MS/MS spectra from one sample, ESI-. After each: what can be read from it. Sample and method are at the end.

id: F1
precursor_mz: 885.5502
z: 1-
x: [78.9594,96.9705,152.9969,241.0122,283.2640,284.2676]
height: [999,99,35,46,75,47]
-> Likely the lipid PI 38:4 (C47H83O13P, [M-H]-). (p = 0.82). RT = 412 s CE 53.
Peaks:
- 78.9594: O3P-
- 96.9705: H2O4P-
- 241.0122: C6H10O8P-

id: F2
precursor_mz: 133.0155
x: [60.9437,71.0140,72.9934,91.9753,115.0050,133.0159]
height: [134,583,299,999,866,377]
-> Losses from the precursor: H2O to 115.0050. The spectrum may be mixed. RT = 416 s CE 53.

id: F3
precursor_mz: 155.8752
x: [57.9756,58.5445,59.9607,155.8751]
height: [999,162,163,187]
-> Likely inorganic or metal-containing ion. A better scan would help confirm this. (p = 0.78). RT = 406 s CE 53.

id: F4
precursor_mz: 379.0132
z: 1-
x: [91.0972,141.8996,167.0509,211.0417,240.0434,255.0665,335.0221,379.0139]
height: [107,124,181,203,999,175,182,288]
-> Likely formula C16H12O9S ([M-H]-, ion C16H11O9S-). (p = 0.78). RT = 390 s CE 53.
Peaks:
- 167.0509: C12H7O-
- 211.0417: C13H7O3-
- 240.0434: C14H8O4-•
- 255.0665: C15H11O4-
- 379.0139: C16H11O9S- precursor

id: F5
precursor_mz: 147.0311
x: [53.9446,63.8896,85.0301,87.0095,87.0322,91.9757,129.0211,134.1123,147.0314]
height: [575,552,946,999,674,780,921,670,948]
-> Composition C5H7O5-; not identified further. RT = 432 s CE 53.

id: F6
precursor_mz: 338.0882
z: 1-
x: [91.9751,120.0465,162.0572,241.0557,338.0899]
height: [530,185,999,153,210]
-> Likely formula C15H17NO8 ([M-H]-, ion C15H16NO8-). A better scan would help confirm this. (p = 0.71). RT = 419 s CE 53.
Peaks:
- 120.0465: C7H6NO-
- 162.0572: C9H8NO2-
- 338.0899: C15H16NO8- precursor

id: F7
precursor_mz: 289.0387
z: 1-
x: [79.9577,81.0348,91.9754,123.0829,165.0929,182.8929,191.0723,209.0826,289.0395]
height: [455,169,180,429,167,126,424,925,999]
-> Likely formula C11H14O7S ([M-H]-, ion C11H13O7S-). (p = 0.80). RT = 396 s CE 53.
Peaks:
- 81.0348: C5H5O-
- 123.0829: C8H11O-
- 165.0929: C10H13O2-
- 191.0723: C11H11O3- (loss of H2O4S)
- 209.0826: C11H13O4- (loss of SO3)
- 289.0395: C11H13O7S- precursor

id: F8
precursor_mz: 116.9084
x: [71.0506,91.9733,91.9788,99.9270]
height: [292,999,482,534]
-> Likely inorganic or metal-containing ion. (p = 0.80) The spectrum may be mixed. RT = 429 s CE 53.

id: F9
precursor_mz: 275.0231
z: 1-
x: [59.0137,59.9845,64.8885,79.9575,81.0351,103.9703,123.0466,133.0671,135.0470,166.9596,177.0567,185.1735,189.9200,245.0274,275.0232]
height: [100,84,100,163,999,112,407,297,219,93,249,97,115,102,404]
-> No annotation. RT = 432 s CE 53.

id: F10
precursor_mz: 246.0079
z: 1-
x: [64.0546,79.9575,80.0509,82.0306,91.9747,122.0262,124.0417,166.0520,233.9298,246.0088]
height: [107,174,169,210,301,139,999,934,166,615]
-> Best ion formula, uncertain: C8H8NO6S-. Likely class: Organic sulfuric acids and derivatives. (p = 0.81). RT = 396 s CE 53.
Peaks:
- 80.0509: C5H6N-
- 82.0306: C4H4NO-
- 124.0417: C6H6NO2-
- 166.0520: C8H8NO3- (loss of SO3)
- 246.0088: C8H8NO6S- precursor
Candidates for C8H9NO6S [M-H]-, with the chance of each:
- 0.20 CC(=O)Nc1cc(O)cc(OS(=O)(=O)O)c1 (in silico)
- 0.80 something else

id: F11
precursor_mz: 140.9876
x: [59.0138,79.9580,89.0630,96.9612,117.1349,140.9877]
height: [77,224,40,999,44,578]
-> Likely inorganic or metal-containing ion. (p = 0.80). RT = 409 s CE 53.

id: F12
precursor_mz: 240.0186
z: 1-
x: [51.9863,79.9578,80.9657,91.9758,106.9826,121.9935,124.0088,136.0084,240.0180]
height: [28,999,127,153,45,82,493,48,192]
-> Best ion formula, uncertain: C6H10NO7S-. (p = 0.50). RT = 422 s CE 53.
Peaks:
- 80.9657: HO3S-
- 124.0088: C2H6NO3S-
- 136.0084: C3H6NO3S-
- 240.0180: C6H10NO7S- precursor
Candidates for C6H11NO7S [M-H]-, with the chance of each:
- 0.14 COC(=O)C(O)C(=O)NCCS(=O)(=O)O (in silico)
- 0.86 something else

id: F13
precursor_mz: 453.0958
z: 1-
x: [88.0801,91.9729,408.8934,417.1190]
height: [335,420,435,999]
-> Best ion formula, uncertain: C21H22ClO9-. This ion alone may not settle the call. Much of the strong signal is not assigned to this ion. RT = 396 s CE 53.

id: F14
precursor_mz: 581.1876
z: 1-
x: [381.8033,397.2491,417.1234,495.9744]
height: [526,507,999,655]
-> Best ion formula, uncertain: C27H33O14-. A better scan would help confirm this. Much of the strong signal is not assigned to this ion. RT = 396 s CE 53.

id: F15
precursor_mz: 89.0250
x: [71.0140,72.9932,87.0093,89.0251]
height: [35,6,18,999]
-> Likely formula C3H6O3 ([M-H]-, ion C3H5O3-). (p = 0.84). RT = 399 s CE 53.
Peaks:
- 71.0140: C3H3O2- (loss of H2O)
- 72.9932: C2HO3- (loss of CH4)
- 89.0251: C3H5O3- precursor
Candidates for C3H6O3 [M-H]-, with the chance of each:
- 0.12 Lactic acid, CC(O)C(=O)O
- 0.08 1,1-dihydroxypropan-2-one, CC(=O)C(O)O
- 0.06 Dihydroxyacetone, O=C(CO)CO
- 0.05 prop-2-ene-1,1,2-triol, C=C(O)C(O)O
- 0.04 3,3-dihydroxypropanal, O=CCC(O)O
- 0.65 something else

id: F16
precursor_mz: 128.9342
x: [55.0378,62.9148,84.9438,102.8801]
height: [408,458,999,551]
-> Likely inorganic or metal-containing ion. (p = 0.65) The spectrum may be mixed. RT = 430 s CE 53.

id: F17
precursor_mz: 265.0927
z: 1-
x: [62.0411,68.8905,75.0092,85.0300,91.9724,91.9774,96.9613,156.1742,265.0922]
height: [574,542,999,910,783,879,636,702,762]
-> Best ion formula, uncertain: C10H17O8-. Much of the strong signal is not assigned to this ion. RT = 426 s CE 53.

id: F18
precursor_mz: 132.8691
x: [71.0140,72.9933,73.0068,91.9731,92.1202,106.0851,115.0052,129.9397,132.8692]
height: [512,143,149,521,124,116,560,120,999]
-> No confident match or formula. RT = 423 s CE 53.

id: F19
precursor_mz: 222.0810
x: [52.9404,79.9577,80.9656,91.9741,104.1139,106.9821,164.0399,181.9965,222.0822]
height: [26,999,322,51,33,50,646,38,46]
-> Reads as calcium adduct ion (CaC10H16NO2-). (p = 0.73). RT = 399 s CE 53.

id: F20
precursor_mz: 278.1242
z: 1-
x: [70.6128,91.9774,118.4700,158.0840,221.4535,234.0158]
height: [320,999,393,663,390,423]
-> Best ion formula, uncertain: C11H20NO7-. A better scan would help confirm this. Much of the strong signal is not assigned to this ion. RT = 413 s CE 53.

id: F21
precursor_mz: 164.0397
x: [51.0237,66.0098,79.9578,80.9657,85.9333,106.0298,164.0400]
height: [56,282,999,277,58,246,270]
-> Best ion formula, uncertain: C5H10NO3S-. (p = 0.70) The spectrum may be mixed. RT = 399 s CE 53.
Peaks:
- 51.0237: C4H3-
- 80.9657: HO3S- (loss of C5H9N)
- 164.0400: C5H10NO3S- precursor

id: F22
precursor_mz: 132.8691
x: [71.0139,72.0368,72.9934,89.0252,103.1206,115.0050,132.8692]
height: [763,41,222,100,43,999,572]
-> No annotation. The spectrum may be mixed. RT = 399 s CE 53.

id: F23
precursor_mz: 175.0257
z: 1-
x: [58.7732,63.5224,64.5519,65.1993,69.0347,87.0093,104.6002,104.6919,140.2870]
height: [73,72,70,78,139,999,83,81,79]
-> Best ion formula, uncertain: C6H7O6-. (p = 0.86). RT = 435 s CE 53.
Peaks:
- 69.0347: C4H5O-
- 87.0093: C3H3O3- (loss of C3H4O3)

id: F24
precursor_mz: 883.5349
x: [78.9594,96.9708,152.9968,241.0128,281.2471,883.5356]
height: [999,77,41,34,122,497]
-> A weak lead: PI 38:5, C47H81O13P, [M-H]-. (p = 0.66). RT = 416 s CE 53.
Peaks:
- 78.9594: O3P-
- 96.9708: H2O4P-
- 152.9968: C3H6O5P-
- 883.5356: C47H80O13P- precursor

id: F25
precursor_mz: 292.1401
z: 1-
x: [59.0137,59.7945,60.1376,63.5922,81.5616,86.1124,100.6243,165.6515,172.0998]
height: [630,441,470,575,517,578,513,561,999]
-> Best ion formula, uncertain: C12H22NO7-. A better scan would help confirm this. Much of the strong signal is not assigned to this ion. RT = 409 s CE 53.

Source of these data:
Species: Rattus norvegicus
Acquired on: Thermo Q Exactive Orbitrap
Preparation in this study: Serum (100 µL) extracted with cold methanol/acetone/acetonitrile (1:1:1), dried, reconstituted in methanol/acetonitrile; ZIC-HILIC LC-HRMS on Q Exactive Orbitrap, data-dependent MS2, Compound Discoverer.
Time: 3 weeks treatment
Treatment: vehicle (saline)
Material: serum
Health: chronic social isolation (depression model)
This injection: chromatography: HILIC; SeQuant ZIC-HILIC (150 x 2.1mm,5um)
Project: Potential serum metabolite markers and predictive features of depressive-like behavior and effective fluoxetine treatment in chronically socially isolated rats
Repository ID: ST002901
